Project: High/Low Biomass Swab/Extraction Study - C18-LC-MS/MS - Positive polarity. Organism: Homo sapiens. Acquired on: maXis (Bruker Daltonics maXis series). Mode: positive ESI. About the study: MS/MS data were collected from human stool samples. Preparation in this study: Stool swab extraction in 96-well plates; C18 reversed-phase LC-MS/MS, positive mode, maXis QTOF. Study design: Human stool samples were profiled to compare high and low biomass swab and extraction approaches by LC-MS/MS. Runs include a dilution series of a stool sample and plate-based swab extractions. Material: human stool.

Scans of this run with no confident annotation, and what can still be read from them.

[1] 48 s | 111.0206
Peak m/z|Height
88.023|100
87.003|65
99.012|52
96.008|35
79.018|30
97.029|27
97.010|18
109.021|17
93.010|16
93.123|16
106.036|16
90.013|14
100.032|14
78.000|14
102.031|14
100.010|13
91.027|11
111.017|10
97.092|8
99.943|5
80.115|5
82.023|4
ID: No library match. No formula scored well. Neutral losses: H2O to 93.010. By mass alone: 96.008 C4H2NO2+.

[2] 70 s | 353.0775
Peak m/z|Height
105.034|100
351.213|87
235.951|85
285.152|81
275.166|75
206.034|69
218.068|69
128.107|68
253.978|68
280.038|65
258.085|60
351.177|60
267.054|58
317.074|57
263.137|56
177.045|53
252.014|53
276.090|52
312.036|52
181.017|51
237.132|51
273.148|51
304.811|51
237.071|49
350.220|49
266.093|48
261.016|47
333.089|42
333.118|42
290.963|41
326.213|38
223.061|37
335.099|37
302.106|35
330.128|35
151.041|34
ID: Possibly a dimer of the ion at 177.045. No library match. No formula scored well. Neutral losses: C6H8O6 to 177.045.

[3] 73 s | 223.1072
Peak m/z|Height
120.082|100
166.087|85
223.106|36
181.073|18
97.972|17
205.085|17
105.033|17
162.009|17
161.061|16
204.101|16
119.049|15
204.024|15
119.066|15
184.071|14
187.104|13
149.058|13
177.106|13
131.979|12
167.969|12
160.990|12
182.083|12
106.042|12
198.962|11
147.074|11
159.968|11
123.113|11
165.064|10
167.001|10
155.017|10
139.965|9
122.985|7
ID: Tentatively Glycyl-phenylalanine, NCC(=O)NC(Cc1ccccc1)C(=O)O or a related isomer (C11H14N2O3, [M+H]+). Class: Carboxylic acids and derivatives.
Peak assignments: 105.033: C7H5O+ loss of C4H10N2O2; 119.049: C8H7O+ loss of C3H8N2O2; 120.082: C8H10N+ loss of C3H5NO3; 161.061: C10H9O2+ loss of CH6N2O; 165.064: C8H9N2O2+ loss of C3H6O; 166.087: C9H12NO2+ loss of C2H3NO; 182.083: C9H12NO3+ loss of C2H3N; 223.106: precursor
Ranked candidates for C11H14N2O3 [M+H]+: Glycyl-phenylalanine, NCC(=O)NC(Cc1ccccc1)C(=O)O: 56%; none of these: 44%

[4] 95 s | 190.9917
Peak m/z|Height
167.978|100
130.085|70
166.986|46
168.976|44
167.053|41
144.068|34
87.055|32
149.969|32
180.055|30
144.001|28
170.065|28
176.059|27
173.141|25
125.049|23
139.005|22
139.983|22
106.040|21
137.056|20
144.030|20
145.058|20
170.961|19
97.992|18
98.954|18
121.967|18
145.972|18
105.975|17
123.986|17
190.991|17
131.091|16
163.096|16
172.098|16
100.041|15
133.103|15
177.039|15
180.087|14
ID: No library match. No formula scored well.

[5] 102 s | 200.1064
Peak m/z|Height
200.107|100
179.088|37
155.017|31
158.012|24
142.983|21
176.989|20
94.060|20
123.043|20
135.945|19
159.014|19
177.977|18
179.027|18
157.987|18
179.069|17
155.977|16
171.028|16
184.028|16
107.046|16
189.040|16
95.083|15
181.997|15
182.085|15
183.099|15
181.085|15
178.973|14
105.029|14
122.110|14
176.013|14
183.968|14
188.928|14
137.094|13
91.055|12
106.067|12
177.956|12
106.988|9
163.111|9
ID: Best ion formula, uncertain: C13H14NO+. This scan alone may not settle the call. Some main peaks are unassigned, so the spectrum may be mixed.

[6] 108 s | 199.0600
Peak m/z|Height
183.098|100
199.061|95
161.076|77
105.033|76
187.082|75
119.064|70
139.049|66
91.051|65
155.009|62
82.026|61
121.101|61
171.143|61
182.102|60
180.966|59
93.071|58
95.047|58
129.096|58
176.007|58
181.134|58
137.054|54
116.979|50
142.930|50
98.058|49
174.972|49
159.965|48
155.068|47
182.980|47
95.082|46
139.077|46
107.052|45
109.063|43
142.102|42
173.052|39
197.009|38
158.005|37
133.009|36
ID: Best ion formula, uncertain: C9H11O5+. This scan alone may not settle the call. Some main peaks are unassigned, so the spectrum may be mixed.

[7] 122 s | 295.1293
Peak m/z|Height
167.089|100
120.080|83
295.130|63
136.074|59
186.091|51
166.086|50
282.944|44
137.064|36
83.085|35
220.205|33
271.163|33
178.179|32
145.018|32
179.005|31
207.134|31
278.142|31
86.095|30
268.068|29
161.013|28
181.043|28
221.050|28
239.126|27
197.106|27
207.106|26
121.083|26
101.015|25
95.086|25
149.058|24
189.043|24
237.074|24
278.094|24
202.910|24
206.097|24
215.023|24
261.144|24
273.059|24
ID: Best ion formula, uncertain: C14H19N2O5+. This scan alone may not settle the call. Some main peaks are unassigned, so the spectrum may be mixed.

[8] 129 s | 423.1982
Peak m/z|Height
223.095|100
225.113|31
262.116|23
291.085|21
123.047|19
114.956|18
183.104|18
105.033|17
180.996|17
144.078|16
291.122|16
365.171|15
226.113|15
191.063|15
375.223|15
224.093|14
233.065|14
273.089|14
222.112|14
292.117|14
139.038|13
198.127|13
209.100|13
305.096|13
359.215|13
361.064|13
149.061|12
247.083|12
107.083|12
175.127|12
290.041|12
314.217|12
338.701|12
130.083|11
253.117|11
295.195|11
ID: Best ion formula, uncertain: C20H32NaO8+. This scan alone may not settle the call.

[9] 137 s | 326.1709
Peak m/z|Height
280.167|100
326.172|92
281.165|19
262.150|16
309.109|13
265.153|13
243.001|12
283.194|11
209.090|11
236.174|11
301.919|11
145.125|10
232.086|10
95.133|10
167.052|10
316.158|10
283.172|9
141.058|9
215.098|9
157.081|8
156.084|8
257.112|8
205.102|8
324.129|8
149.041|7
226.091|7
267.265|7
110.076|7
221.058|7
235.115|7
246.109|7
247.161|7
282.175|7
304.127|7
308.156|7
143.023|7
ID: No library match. Candidate ion formulas, none certain: C15H24N3O5+ 0.24. Neutral losses: CH2O2 to 280.167.

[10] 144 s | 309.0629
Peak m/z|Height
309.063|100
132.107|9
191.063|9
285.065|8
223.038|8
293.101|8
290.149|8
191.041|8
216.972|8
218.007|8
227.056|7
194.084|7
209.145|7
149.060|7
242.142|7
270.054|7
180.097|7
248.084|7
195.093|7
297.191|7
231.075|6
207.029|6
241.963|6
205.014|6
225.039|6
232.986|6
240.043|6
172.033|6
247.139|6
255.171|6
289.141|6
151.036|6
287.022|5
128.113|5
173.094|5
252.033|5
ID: Composition C9H20NaO6P2+; not identified further. This ion alone may not settle the call.

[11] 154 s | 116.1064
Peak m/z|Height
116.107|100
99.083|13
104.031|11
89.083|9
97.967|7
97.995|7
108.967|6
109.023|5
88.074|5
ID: Best ion formula, uncertain: C6H14NO+. This scan alone may not settle the call.

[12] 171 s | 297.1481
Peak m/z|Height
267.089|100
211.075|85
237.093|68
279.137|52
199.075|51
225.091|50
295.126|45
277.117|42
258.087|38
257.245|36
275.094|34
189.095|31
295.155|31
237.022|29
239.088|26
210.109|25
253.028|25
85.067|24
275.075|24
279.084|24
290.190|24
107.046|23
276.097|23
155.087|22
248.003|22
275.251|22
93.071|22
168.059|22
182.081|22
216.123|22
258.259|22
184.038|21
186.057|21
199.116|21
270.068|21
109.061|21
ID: Best ion formula, uncertain: C19H21O3+. This scan alone may not settle the call. Some main peaks are unassigned, so the spectrum may be mixed.

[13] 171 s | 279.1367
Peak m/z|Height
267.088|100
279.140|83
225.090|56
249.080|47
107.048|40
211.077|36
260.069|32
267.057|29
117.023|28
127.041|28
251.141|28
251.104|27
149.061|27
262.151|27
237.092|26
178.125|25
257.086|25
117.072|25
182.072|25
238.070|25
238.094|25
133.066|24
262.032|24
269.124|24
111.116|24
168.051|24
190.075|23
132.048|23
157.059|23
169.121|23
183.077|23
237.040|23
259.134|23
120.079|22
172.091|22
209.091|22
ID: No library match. No formula scored well. Neutral losses: CO to 251.141, C2H4 to 251.104. By mass alone: 111.116 C8H15+.

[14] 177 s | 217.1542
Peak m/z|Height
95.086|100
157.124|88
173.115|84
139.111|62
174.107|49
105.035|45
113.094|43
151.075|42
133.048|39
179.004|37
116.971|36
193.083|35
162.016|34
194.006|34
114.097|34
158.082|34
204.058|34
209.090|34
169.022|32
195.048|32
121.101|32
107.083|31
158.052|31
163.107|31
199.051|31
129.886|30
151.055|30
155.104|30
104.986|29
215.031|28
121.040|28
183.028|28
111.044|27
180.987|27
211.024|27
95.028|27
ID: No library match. No formula scored well. By mass alone: 157.124 C9H17O2+, 95.086 C7H11+.

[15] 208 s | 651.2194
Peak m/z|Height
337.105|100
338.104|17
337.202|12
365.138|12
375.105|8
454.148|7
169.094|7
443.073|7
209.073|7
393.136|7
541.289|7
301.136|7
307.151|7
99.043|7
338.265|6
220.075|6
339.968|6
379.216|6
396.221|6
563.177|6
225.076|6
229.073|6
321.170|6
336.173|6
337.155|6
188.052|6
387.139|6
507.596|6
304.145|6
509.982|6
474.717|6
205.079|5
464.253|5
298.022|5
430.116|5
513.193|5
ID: Best ion formula, uncertain: C36H36NaO10+. This ion alone may not settle the call.
Peak assignments: 225.076: C11H13O5+; 229.073: C10H13O6+; 337.155: C23H22NaO+; 393.136: C23H21O6+

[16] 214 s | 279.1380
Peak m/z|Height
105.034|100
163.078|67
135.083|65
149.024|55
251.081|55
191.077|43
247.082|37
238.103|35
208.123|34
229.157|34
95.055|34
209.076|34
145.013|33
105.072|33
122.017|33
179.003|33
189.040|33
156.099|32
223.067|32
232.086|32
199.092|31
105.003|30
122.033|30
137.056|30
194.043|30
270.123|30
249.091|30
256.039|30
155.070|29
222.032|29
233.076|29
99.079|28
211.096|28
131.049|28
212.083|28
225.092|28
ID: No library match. Candidate ion formulas, none certain: C11H23N2O4S+ 0.17.
